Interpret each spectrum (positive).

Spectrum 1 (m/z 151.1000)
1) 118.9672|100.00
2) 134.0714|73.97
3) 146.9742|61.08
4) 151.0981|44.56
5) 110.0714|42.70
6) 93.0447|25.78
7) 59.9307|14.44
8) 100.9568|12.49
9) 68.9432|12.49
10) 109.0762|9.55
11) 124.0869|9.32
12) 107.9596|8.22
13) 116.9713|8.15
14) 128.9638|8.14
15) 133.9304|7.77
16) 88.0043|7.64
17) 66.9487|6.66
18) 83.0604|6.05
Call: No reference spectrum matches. No formula scored well. Retention time: 11.9 min.

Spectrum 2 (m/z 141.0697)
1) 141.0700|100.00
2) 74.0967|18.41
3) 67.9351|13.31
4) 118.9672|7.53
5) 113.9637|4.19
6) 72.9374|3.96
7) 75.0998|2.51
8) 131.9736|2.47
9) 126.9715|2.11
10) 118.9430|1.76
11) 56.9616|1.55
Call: The ion is C11H9+. A better scan would help confirm this. Retention time: 4.3 min.

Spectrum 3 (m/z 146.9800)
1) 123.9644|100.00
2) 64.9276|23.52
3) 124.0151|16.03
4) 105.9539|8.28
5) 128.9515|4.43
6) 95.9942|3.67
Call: Reads as inorganic or metal-containing ion. Estimated probability 0.80. Retention time: 4.0 min.

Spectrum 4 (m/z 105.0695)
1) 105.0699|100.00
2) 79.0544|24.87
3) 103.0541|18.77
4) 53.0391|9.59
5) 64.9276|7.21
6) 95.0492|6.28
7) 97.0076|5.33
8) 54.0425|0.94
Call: The ion is C8H9+. Retention time: 4.4 min.

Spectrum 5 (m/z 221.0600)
1) 221.0592|100.00 (C10H10ClN4+ precursor)
2) 186.0902|49.90 (C10H10N4+•)
3) 185.0823|16.75 (C10H9N4+ loss of HCl)
4) 108.0682|4.91
5) 90.9766|0.89
6) 107.0603|0.89
7) 113.9073|0.77
8) 61.0153|0.59
Call: C10H10ClN4+; most likely C10H9ClN4 as [M+H]+. No structure assigned. Estimated probability 0.76. Retention time: 2.9 min.
Chance of each structure for C10H9ClN4 [M+H]+: 4-N-(6-chloropyridazin-3-yl)benzene-1,4-diamine, Nc1ccc(Nc2ccc(Cl)nn2)cc1 (22%); Nc1ccc(Nc2nccc(Cl)n2)cc1 (in silico) (3%); not listed (75%)

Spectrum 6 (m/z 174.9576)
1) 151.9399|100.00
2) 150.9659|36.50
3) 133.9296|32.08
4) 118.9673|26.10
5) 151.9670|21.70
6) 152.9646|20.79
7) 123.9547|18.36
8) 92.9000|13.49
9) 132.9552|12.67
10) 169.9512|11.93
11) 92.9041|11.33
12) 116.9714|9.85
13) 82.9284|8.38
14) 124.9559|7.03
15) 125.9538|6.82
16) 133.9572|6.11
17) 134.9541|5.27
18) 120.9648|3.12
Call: Reads as inorganic or metal-containing ion. Estimated probability 0.80. Retention time: 11.9 min.

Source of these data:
Organism: Mus musculus
Acquired on: Q Exactive
Run type: standard
Method: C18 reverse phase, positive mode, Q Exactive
Material: six standard mix (sulfamethazine, sulfamethizole, sulfachloropyridazine, amitriptyline, coumarin 314)
Strain: C57BL/6N
Data set: ONR Primary - Stool
